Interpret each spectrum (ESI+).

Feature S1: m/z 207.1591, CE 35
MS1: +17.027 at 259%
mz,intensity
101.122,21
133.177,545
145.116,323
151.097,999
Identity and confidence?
Tentative composition C10H23O4+. Retention 1960 s.
Peak formulas, by exact mass: 151.097 C6H15O4+ (loss of C4H8)

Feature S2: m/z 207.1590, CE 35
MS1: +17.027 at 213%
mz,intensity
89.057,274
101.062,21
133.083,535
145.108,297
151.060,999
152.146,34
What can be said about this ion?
Tentative composition C10H23O4+. Much of the strong signal is not assigned to this ion. Retention 2070 s.

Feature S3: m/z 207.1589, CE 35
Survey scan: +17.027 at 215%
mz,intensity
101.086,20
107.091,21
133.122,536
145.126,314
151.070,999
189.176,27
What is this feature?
Tentative composition C10H23O4+. A better scan would help confirm this. Much of the strong signal is not assigned to this ion. Retention 2087 s.

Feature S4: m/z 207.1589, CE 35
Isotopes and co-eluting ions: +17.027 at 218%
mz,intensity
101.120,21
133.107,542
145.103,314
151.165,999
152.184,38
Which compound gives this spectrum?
Tentative composition C10H23O4+. A better scan would help confirm this. Much of the strong signal is not assigned to this ion. Retention 2089 s.

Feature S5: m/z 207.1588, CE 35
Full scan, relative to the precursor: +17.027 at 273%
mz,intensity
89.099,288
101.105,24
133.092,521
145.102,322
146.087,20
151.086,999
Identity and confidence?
Tentative composition C10H23O4+. A better scan would help confirm this. Much of the strong signal is not assigned to this ion. Retention 2091 s.

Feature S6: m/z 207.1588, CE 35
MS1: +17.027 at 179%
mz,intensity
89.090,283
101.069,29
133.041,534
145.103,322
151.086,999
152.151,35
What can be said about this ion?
Tentative composition C10H23O4+. A better scan would help confirm this. Much of the strong signal is not assigned to this ion. Retention 2092 s.

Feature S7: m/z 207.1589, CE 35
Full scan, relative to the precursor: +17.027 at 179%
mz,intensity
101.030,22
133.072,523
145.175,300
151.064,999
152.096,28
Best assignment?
Tentative composition C10H23O4+. A better scan would help confirm this. Much of the strong signal is not assigned to this ion. Retention 2094 s.

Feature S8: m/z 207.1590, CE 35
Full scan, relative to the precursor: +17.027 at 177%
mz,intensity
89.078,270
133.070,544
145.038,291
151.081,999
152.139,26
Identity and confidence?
Tentative composition C10H23O4+. A better scan would help confirm this. Much of the strong signal is not assigned to this ion. Retention 2094 s.

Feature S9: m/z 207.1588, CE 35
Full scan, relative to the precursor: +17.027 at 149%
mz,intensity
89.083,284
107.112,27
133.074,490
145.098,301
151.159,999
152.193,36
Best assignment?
Tentative composition C10H23O4+. A better scan would help confirm this. Much of the strong signal is not assigned to this ion. Retention 2096 s.

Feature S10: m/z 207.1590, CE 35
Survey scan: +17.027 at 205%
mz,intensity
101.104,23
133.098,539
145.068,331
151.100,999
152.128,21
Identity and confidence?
Tentative composition C10H23O4+. A better scan would help confirm this. Much of the strong signal is not assigned to this ion. Retention 2098 s.

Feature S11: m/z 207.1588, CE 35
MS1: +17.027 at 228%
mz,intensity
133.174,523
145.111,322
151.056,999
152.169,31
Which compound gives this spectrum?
Tentative composition C10H23O4+. A better scan would help confirm this. Much of the strong signal is not assigned to this ion. Retention 2101 s.

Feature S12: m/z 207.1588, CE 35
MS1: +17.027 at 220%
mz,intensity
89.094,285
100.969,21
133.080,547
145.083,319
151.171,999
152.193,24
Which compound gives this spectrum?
Tentative composition C10H23O4+. A better scan would help confirm this. Much of the strong signal is not assigned to this ion. Retention 2102 s.

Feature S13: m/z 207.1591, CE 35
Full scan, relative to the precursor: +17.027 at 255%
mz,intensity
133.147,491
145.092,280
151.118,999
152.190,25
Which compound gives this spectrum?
Tentative composition C10H23O4+. A better scan would help confirm this. Much of the strong signal is not assigned to this ion. Retention 2104 s.

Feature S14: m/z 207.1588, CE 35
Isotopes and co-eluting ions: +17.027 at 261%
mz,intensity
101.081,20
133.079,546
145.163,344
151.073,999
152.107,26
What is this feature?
Tentative composition C10H23O4+. A better scan would help confirm this. Much of the strong signal is not assigned to this ion. Retention 2106 s.

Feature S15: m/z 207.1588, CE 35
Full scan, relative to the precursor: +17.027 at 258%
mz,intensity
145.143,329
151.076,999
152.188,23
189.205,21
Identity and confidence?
Tentative composition C10H23O4+. A better scan would help confirm this. Much of the strong signal is not assigned to this ion. Retention 2108 s.

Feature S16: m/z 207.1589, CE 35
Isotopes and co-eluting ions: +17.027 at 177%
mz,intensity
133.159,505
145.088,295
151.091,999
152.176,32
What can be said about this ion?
Tentative composition C10H23O4+. A better scan would help confirm this. Much of the strong signal is not assigned to this ion. Retention 2109 s.

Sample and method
Instrument: LTQ-FT (Thermo Fisher Scientific)
This injection: a blank or control run
Dataset: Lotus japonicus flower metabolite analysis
